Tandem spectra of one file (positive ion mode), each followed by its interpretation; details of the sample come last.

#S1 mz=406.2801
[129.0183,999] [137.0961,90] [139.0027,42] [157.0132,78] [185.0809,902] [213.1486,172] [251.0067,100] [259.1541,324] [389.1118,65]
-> Tentatively CCCCCCOC(=O)C(O)(CC(=O)OCCCC)CC(=O)OCCCC or a related isomer (C20H36O7, [M+NH4]+). Likely class: Carboxylic acids and derivatives. (p = 0.53). Elutes at 637 s.
Peak assignments: 259.1541: C13H23O5+ loss of C7H17NO2; 213.1486: C12H21O3+ loss of C8H19NO4; 185.0809: C9H13O4+; 157.0132: C6H5O5+; 137.0961: C9H13O+; 129.0183: C5H5O4+
Ranked candidates for C20H36O7 [M+NH4]+: CCCCCCOC(=O)C(O)(CC(=O)OCCCC)CC(=O)OCCCC, p=25%; CCCCCCOC(=O)CC(O)(CC(=O)OCCCC)C(=O)OCCCC (in silico), p=10%; none of these, p=65%

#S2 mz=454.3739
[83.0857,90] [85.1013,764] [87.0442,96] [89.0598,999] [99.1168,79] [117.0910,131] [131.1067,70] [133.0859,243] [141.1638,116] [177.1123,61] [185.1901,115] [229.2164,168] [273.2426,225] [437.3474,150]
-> Tentatively CCCCCCCCCCCOCCOCCOCCOCCOCCOCCO or a related isomer (C23H48O7, [M+NH4]+). (p = 0.51). Elutes at 637 s.
Peak assignments: 437.3474: C23H49O7+ loss of NH3; 229.2164: C14H29O2+; 185.1901: C12H25O+; 177.1123: C8H17O4+; 141.1638: C10H21+; 133.0859: C6H13O3+; 131.1067: C7H15O2+; 117.0910: C6H13O2+; 99.1168: C7H15+; 89.0598: C4H9O2+; 87.0442: C4H7O2+; 85.1013: C6H13+; 83.0857: C6H11+

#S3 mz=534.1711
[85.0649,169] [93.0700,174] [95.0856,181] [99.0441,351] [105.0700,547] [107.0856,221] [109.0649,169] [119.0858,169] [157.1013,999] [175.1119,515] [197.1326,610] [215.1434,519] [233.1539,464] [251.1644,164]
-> Fragments with one fitting formula: 157.1013 C12H13+, 119.0858 C9H11+, 109.0649 C7H9O+, 107.0856 C8H11+, 105.0700 C8H9+, 99.0441 C5H7O2+, 95.0856 C7H11+, 93.0700 C7H9+, 85.0649 C5H9O+. Ranked ion formulas (unconfirmed): C36H24NO4+ (score 0.31, explains 100%). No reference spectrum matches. Elutes at 637 s.

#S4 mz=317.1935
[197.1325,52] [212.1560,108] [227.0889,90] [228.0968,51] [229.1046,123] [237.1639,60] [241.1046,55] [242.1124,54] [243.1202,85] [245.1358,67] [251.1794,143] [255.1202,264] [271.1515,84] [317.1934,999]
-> Losses from the precursor: C2H6O to 271.1515. Ranked ion formulas (unconfirmed): C20H29OS+ (score 0.85, explains 86%). If C20H29OS+: fragments: 271.1515 C18H23S+, 255.1202 C17H19S+, 251.1794 C19H23+, 245.1358 C16H21S+, 243.1202 C16H19S+, 237.1639 C18H21+, 229.1046 C15H17S+, 197.1325 C15H17+. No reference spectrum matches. Elutes at 638 s.

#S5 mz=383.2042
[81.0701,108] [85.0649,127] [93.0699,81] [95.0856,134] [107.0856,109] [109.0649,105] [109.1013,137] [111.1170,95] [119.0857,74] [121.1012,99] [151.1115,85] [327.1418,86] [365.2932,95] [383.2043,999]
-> Tentatively Tributyl citrate, CCCCOC(=O)CC(O)(CC(=O)OCCCC)C(=O)OCCCC or a related isomer (C18H32O7, [M+Na]+). A better scan would help confirm this. (p = 0.52). Elutes at 639 s.
Peak assignments: 383.2043: precursor; 327.1418: C14H24NaO7+ loss of C4H8; 151.1115: C10H15O+; 119.0857: C9H11+; 111.1170: C8H15+; 109.1013: C8H13+; 109.0649: C7H9O+; 107.0856: C8H11+; 95.0856: C7H11+; 93.0699: C7H9+; 85.0649: C5H9O+; 81.0701: C6H9+
Ranked candidates for C18H32O7 [M+Na]+: Tributyl citrate, CCCCOC(=O)CC(O)(CC(=O)OCCCC)C(=O)OCCCC, p=10%; none of these, p=90%

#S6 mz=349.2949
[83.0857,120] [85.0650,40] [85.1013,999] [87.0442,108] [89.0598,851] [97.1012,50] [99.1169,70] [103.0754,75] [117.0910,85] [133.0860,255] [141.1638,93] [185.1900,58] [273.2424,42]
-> Likely formula C19H40O5 ([M+H]+, ion C19H41O5+). Likely class: Organooxygen compounds. (p = 1.00). Elutes at 639 s.
Peak assignments: 273.2424: C16H33O3+ loss of C3H8O2; 185.1900: C12H25O+ loss of C7H16O4; 141.1638: C10H21+; 117.0910: C6H13O2+; 103.0754: C5H11O2+; 99.1169: C7H15+; 97.1012: C7H13+; 87.0442: C4H7O2+; 85.1013: C6H13+; 85.0650: C5H9O+; 83.0857: C6H11+
Ranked candidates for C19H40O5 [M+H]+: CCCCCCCCCCOCCOCCOCCOCC(C)O (in silico), p=8%; CCCCCCCCCCOCC(C)OCCOCCOCCO (in silico), p=3%; CCCCCCCCCCOCCOCCOCCOCCCO (in silico), p=3%; none of these, p=86%

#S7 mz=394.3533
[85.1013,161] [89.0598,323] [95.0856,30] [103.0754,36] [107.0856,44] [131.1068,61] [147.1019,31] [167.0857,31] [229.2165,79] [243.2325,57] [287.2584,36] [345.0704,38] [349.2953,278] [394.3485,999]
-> Losses from the precursor: C2H7N to 349.2953. Fragments with one fitting formula: 147.1019 C7H15O3+, 131.1068 C7H15O2+, 107.0856 C8H11+, 103.0754 C5H11O2+, 95.0856 C7H11+, 89.0598 C4H9O2+, 85.1013 C6H13+. Commonly read as 89.0598 (polyethylene glycol unit), though other structures fit. No formula scored well. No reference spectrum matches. Elutes at 641 s.

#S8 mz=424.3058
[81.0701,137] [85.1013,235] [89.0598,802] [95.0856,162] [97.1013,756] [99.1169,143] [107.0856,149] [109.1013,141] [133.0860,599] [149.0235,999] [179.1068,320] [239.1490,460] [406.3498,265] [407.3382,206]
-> Tentative composition C24H42NO5+. (p = 0.84). Elutes at 641 s.
Peak assignments: 179.1068: C11H15O2+; 149.0235: C8H5O3+; 109.1013: C8H13+; 107.0856: C8H11+; 99.1169: C7H15+; 97.1013: C7H13+; 95.0856: C7H11+; 85.1013: C6H13+; 81.0701: C6H9+

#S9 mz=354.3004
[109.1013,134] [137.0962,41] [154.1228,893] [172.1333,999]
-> Tentatively 2-[1-[(dodecanoylamino)methyl]cyclohexyl]acetic acid, CCCCCCCCCCCC(=O)NCC1(CC(=O)O)CCCCC1 or a related isomer (C21H39NO3, [M+H]+). (p = 0.50). Elutes at 642 s.
Peak assignments: 172.1333: C9H18NO2+ loss of C12H22O; 154.1228: C9H16NO+; 137.0962: C9H13O+; 109.1013: C8H13+
Ranked candidates for C21H39NO3 [M+H]+: 2-[1-[(dodecanoylamino)methyl]cyclohexyl]acetic acid, CCCCCCCCCCCC(=O)NCC1(CC(=O)O)CCCCC1, p=50%; none of these, p=50%

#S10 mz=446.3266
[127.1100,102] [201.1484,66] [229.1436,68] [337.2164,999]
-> Tentative composition C27H44NO4+. This ion alone may not settle the call. Some main peaks are unassigned, so the spectrum may be mixed. Elutes at 642 s.

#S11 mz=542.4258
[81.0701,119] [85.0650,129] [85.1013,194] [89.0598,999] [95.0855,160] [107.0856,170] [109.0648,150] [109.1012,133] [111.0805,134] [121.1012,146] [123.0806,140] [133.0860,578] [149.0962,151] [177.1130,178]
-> Likely formula C27H56O9 ([M+NH4]+, ion C27H60NO9+). Likely class: Organooxygen compounds. A better scan would help confirm this. (p = 0.91). Elutes at 642 s.
Peak assignments: 177.1130: C8H17O4+; 149.0962: C10H13O+; 133.0860: C6H13O3+; 111.0805: C7H11O+; 109.1012: C8H13+; 109.0648: C7H9O+; 107.0856: C8H11+; 95.0855: C7H11+; 89.0598: C4H9O2+; 85.1013: C6H13+; 85.0650: C5H9O+; 81.0701: C6H9+

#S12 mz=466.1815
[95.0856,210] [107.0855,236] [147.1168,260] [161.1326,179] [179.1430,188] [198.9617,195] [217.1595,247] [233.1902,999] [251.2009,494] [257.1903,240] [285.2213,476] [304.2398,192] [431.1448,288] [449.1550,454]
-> Losses from the precursor: NH3 to 449.1550, H2O + NH3 to 431.1448. Fragments with one fitting formula: 161.1326 C12H17+, 147.1168 C11H15+, 107.0855 C8H11+, 95.0856 C7H11+. Ranked ion formulas (unconfirmed): C17H34NNaO10P+ (score 0.08, explains 96%). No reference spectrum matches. Elutes at 643 s.

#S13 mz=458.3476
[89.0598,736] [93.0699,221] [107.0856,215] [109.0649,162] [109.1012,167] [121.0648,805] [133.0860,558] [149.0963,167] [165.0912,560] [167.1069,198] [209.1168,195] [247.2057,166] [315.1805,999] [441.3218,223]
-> Tentatively CCCCCCCCCc1ccc(OCCOCCOCCOCCOCCO)cc1 or a related isomer (C25H44O6, [M+NH4]+). (p = 0.51). Elutes at 644 s.
Peak assignments: 441.3218: C25H45O6+ loss of NH3; 315.1805: C16H27O6+ loss of C9H21N; 247.2057: C17H27O+; 209.1168: C12H17O3+; 167.1069: C10H15O2+; 165.0912: C10H13O2+; 149.0963: C10H13O+; 121.0648: C8H9O+; 109.1012: C8H13+; 109.0649: C7H9O+; 107.0856: C8H11+; 93.0699: C7H9+
Ranked candidates for C25H44O6 [M+NH4]+: CCCCCCCCCc1ccc(OCCOCCOCCOCCOCCO)cc1, p=27%; CCCCCCC(C)(C)c1ccc(OCCOCCOCCOCCOCCO)cc1, p=3%; none of these, p=70%

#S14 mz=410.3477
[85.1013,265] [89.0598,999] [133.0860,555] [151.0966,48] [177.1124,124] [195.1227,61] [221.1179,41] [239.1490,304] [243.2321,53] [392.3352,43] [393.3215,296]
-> Tentatively 2-[2-[2-[2-(2-undecoxyethoxy)ethoxy]ethoxy]ethoxy]ethanol, CCCCCCCCCCCOCCOCCOCCOCCOCCO or a related isomer (C21H44O6, [M+NH4]+). (p = 0.65). Elutes at 645 s.
Peak assignments: 393.3215: C21H45O6+ loss of NH3; 239.1490: C10H23O6+ loss of C11H25N; 195.1227: C8H19O5+; 151.0966: C6H15O4+; 85.1013: C6H13+
Ranked candidates for C21H44O6 [M+NH4]+: 2-[2-[2-[2-(2-undecoxyethoxy)ethoxy]ethoxy]ethoxy]ethanol, CCCCCCCCCCCOCCOCCOCCOCCOCCO, p=65%; CC(C)CCCCCCCCOCCOCCOCCOCCOCCO, p=5%; none of these, p=30%

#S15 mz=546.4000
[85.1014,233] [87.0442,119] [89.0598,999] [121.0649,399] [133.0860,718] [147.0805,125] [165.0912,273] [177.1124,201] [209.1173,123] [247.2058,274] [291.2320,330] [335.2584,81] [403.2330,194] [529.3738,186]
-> Tentatively CCCCCCCCCc1ccc(OCCOCCOCCOCCOCCOCCOCCO)cc1 or a related isomer (C29H52O8, [M+NH4]+). Likely class: Benzene and substituted derivatives. (p = 0.52). Elutes at 645 s.
Peak assignments: 529.3738: C29H53O8+ loss of NH3; 403.2330: C20H35O8+ loss of C9H21N; 291.2320: C19H31O2+; 247.2058: C17H27O+; 209.1173: C12H17O3+; 165.0912: C10H13O2+; 147.0805: C10H11O+; 121.0649: C8H9O+; 87.0442: C4H7O2+; 85.1014: C6H13+
Ranked candidates for C29H52O8 [M+NH4]+: CCCCCCCCCc1ccc(OCCOCCOCCOCCOCCOCCOCCO)cc1, p=22%; CCCCCCC(C)(C)c1ccc(OCCOCCOCCOCCOCCOCCOCCO)cc1, p=18%; none of these, p=60%

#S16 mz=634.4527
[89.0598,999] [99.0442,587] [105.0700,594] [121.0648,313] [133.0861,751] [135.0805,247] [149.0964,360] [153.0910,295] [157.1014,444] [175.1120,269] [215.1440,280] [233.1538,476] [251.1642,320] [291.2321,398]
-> Likely Nonoxynol-9, CCCCCCCCCc1ccc(OCCOCCOCCOCCOCCOCCOCCOCCOCCO)cc1 or a close isomer (C33H60O10, [M+NH4]+). (p = 0.70). Elutes at 646 s.
Peak assignments: 291.2321: C19H31O2+; 251.1642: C15H23O3+; 233.1538: C15H21O2+; 215.1440: C15H19O+; 175.1120: C12H15O+; 157.1014: C12H13+; 153.0910: C9H13O2+; 149.0964: C10H13O+; 135.0805: C9H11O+; 133.0861: C6H13O3+; 121.0648: C8H9O+; 105.0700: C8H9+; 99.0442: C5H7O2+; 89.0598: C4H9O2+

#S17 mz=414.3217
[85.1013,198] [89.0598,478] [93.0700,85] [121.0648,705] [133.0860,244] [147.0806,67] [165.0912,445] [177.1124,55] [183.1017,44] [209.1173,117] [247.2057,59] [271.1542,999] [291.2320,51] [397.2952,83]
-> Likely formula C23H40O5 ([M+NH4]+, ion C23H44NO5+). (p = 1.00). Elutes at 647 s.
Peak assignments: 397.2952: C23H41O5+ loss of NH3; 271.1542: C14H23O5+ loss of C9H21N; 209.1173: C12H17O3+; 183.1017: C10H15O3+; 165.0912: C10H13O2+; 147.0806: C10H11O+; 121.0648: C8H9O+; 93.0700: C7H9+; 85.1013: C6H13+
Ranked candidates for C23H40O5 [M+NH4]+: CCCCCCC(C)(C)c1ccc(OCCOCCOCCOCCO)cc1, p=30%; none of these, p=70%

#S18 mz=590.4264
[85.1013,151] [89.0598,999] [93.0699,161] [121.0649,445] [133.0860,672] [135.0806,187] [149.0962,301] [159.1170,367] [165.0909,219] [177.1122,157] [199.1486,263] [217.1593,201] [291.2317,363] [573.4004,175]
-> Tentatively CCCCCCCCCc1ccc(OCCOCCOCCOCCOCCOCCOCCOCCO)cc1 or a related isomer (C31H56O9, [M+NH4]+). (p = 0.51). Elutes at 647 s.
Peak assignments: 573.4004: C31H57O9+ loss of NH3; 291.2317: C19H31O2+; 217.1593: C15H21O+; 199.1486: C15H19+; 165.0909: C10H13O2+; 159.1170: C12H15+; 149.0962: C10H13O+; 135.0806: C9H11O+; 121.0649: C8H9O+; 93.0699: C7H9+; 85.1013: C6H13+
Ranked candidates for C31H56O9 [M+NH4]+: CCCCCCCCCc1ccc(OCCOCCOCCOCCOCCOCCOCCOCCO)cc1, p=24%; CCCCCCC(C)(C)c1ccc(OCCOCCOCCOCCOCCOCCOCCOCCO)cc1, p=8%; CCCCCCCCCc1ccccc1OCCOCCOCCOCCOCCOCCOCCOCCO, p=8%; none of these, p=60%

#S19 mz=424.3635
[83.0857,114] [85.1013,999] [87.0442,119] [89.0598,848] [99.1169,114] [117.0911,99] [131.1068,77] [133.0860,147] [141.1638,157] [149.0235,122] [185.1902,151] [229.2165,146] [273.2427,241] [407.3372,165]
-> Likely Laureth-5, CCCCCCCCCCCCOCCOCCOCCOCCOCCO or a close isomer (C22H46O6, [M+NH4]+). Likely class: Organooxygen compounds. (p = 0.71). Elutes at 651 s.
Peak assignments: 407.3372: C22H47O6+ loss of NH3; 229.2165: C14H29O2+ loss of C8H21NO4; 185.1902: C12H25O+; 141.1638: C10H21+; 131.1068: C7H15O2+; 117.0911: C6H13O2+; 99.1169: C7H15+; 87.0442: C4H7O2+; 85.1013: C6H13+; 83.0857: C6H11+

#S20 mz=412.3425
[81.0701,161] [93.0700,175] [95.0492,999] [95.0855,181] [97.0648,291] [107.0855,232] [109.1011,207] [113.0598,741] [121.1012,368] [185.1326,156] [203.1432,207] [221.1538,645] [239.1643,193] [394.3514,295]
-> Likely formula C24H42O4 ([M+NH4]+, ion C24H46NO4+). (p = 0.85). Elutes at 652 s.
Peak assignments: 239.1643: C14H23O3+ loss of C10H23NO; 221.1538: C14H21O2+ loss of C10H25NO2; 203.1432: C14H19O+; 185.1326: C14H17+; 113.0598: C6H9O2+; 109.1011: C8H13+; 107.0855: C8H11+; 97.0648: C6H9O+; 95.0855: C7H11+; 95.0492: C6H7O+; 93.0700: C7H9+; 81.0701: C6H9+

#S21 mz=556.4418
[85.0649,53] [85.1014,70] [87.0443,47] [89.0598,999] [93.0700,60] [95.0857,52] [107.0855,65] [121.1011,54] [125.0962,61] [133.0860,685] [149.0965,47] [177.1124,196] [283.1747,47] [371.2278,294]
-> Likely Octaethylene glycol monododecyl ether, CCCCCCCCCCCCOCCOCCOCCOCCOCCOCCOCCOCCO or a close isomer (C28H58O9, [M+NH4]+). Likely class: Organooxygen compounds. (p = 0.71). Elutes at 654 s.
Peak assignments: 371.2278: C16H35O9+ loss of C12H27N; 283.1747: C12H27O7+; 177.1124: C8H17O4+; 149.0965: C10H13O+; 133.0860: C6H13O3+; 125.0962: C8H13O+; 107.0855: C8H11+; 95.0857: C7H11+; 93.0700: C7H9+; 89.0598: C4H9O2+; 87.0443: C4H7O2+; 85.1014: C6H13+; 85.0649: C5H9O+
Ranked candidates for C28H58O9 [M+NH4]+: Octaethylene glycol monododecyl ether, CCCCCCCCCCCCOCCOCCOCCOCCOCCOCCOCCOCCO, p=71%; none of these, p=29%

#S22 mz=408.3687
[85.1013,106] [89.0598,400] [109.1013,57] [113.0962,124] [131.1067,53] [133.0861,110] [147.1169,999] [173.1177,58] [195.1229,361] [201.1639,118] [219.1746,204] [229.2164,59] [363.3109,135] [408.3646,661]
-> Losses from the precursor: C2H7N to 363.3109. Fragments with one fitting formula: 173.1177 C9H17O3+, 147.1169 C11H15+, 133.0861 C6H13O3+, 131.1067 C7H15O2+, 113.0962 C7H13O+, 109.1013 C8H13+, 89.0598 C4H9O2+, 85.1013 C6H13+. Commonly read as 89.0598 (polyethylene glycol unit), though other structures fit. No formula scored well. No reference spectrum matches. Elutes at 655 s.

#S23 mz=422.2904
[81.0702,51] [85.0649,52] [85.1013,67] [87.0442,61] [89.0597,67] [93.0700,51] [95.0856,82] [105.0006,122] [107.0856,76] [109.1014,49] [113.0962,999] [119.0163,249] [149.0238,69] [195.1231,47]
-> Tentative composition C24H40NO5+. A better scan would help confirm this. (p = 0.86). Elutes at 655 s.
Peak assignments: 195.1231: C8H19O5+; 149.0238: C8H5O3+; 113.0962: C7H13O+; 109.1014: C8H13+; 107.0856: C8H11+; 95.0856: C7H11+; 93.0700: C7H9+; 87.0442: C4H7O2+; 85.1013: C6H13+; 85.0649: C5H9O+; 81.0702: C6H9+

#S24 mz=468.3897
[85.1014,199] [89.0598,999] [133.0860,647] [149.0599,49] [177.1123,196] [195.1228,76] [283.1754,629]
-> Likely formula C24H50O7 ([M+NH4]+, ion C24H54NO7+). Likely class: Organooxygen compounds. (p = 0.82). Elutes at 656 s.
Peak assignments: 283.1754: C12H27O7+ loss of C12H27N; 195.1228: C8H19O5+; 149.0599: C9H9O2+; 85.1014: C6H13+
Ranked candidates for C24H50O7 [M+NH4]+: Hexaethylene glycol monododecyl ether, CCCCCCCCCCCCOCCOCCOCCOCCOCCOCCO, p=38%; CCCCCCCCCCC(C)OCCOCCOCCOCCOCCOCCO (in silico), p=5%; none of these, p=57%

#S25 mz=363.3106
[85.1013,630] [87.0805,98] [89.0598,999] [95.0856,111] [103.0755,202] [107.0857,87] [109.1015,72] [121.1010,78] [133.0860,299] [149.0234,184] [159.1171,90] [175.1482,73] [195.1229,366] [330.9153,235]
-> Tentatively 3,6,9,12-Tetraoxatetracosan-1-ol, CCCCCCCCCCCCOCCOCCOCCOCCO or a related isomer (C20H42O5, [M+H]+). Likely class: Organooxygen compounds. (p = 0.55). Elutes at 656 s.
Peak assignments: 195.1229: C8H19O5+ loss of C12H24; 175.1482: C13H19+ loss of C7H24O5; 159.1171: C12H15+; 109.1015: C8H13+; 107.0857: C8H11+; 103.0755: C5H11O2+; 95.0856: C7H11+; 87.0805: C5H11O+; 85.1013: C6H13+
Ranked candidates for C20H42O5 [M+H]+: 3,6,9,12-Tetraoxatetracosan-1-ol, CCCCCCCCCCCCOCCOCCOCCOCCO, p=29%; 2-[2-[2-[2-(3-methylundecoxy)ethoxy]ethoxy]ethoxy]ethanol, CCCCCCCCC(C)CCOCCOCCOCCOCCO, p=3%; none of these, p=68%

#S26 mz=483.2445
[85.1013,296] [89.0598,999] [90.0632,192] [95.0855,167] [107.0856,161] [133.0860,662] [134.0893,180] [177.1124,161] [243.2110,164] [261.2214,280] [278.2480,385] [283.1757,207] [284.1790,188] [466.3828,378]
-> Fragments with one fitting formula: 133.0860 C6H13O3+, 107.0856 C8H11+, 95.0855 C7H11+, 89.0598 C4H9O2+, 85.1013 C6H13+. Commonly read as 133.0860 (polyethylene glycol unit), 89.0598 (polyethylene glycol unit), though other structures fit. No formula scored well. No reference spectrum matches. Elutes at 656 s.

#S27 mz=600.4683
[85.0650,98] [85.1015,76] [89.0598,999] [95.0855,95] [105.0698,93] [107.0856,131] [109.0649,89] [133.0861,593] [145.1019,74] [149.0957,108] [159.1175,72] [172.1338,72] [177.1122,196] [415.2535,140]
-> Likely Polidocanol, CCCCCCCCCCCCOCCOCCOCCOCCOCCOCCOCCOCCOCCO or a close isomer (C30H62O10, [M+NH4]+). Likely class: Organooxygen compounds. (p = 0.78). Elutes at 657 s.
Peak assignments: 415.2535: C18H39O10+ loss of C12H27N; 177.1122: C8H17O4+; 172.1338: C9H18NO2+; 159.1175: C12H15+; 149.0957: C10H13O+; 145.1019: C11H13+; 133.0861: C6H13O3+; 109.0649: C7H9O+; 107.0856: C8H11+; 105.0698: C8H9+; 95.0855: C7H11+; 89.0598: C4H9O2+; 85.1015: C6H13+; 85.0650: C5H9O+
Ranked candidates for C30H62O10 [M+NH4]+: Polidocanol, CCCCCCCCCCCCOCCOCCOCCOCCOCCOCCOCCOCCOCCO, p=78%; none of these, p=22%

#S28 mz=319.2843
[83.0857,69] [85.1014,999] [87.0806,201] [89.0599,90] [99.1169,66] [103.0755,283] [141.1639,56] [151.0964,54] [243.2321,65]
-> Tentatively Triethylene Glycol Monododecyl Ether, CCCCCCCCCCCCOCCOCCOCCO or a related isomer (C18H38O4, [M+H]+). Likely class: Organooxygen compounds. (p = 0.56). Elutes at 657 s.
Peak assignments: 243.2321: C15H31O2+ loss of C3H8O2; 151.0964: C6H15O4+ loss of C12H24; 141.1639: C10H21+ loss of C8H18O4; 103.0755: C5H11O2+; 99.1169: C7H15+; 87.0806: C5H11O+; 85.1014: C6H13+; 83.0857: C6H11+

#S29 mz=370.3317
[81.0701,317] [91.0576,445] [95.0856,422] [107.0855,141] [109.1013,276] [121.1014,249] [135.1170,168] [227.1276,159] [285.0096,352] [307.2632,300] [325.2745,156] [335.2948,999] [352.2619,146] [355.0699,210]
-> Likely formula C22H40O3 ([M+NH4]+, ion C22H44NO3+). (p = 0.89). Elutes at 657 s.
Peak assignments: 335.2948: C22H39O2+ loss of H2O + NH3; 325.2745: C20H37O3+ loss of C2H7N; 307.2632: C20H35O2+ loss of C2H9NO; 135.1170: C10H15+; 109.1013: C8H13+; 107.0855: C8H11+; 95.0856: C7H11+; 81.0701: C6H9+

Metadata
Source given for the study: environmental samples
Acquired on: Q Exactive
Study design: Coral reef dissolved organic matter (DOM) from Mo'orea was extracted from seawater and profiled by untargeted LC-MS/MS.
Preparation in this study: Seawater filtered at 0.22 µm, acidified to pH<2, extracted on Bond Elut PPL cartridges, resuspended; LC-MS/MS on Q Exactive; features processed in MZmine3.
Material: seawater DOM (PPL extract)
Setting: coral reef, Mo'orea
Method: Q Exactive LC-MS/MS, PPL extract
Title: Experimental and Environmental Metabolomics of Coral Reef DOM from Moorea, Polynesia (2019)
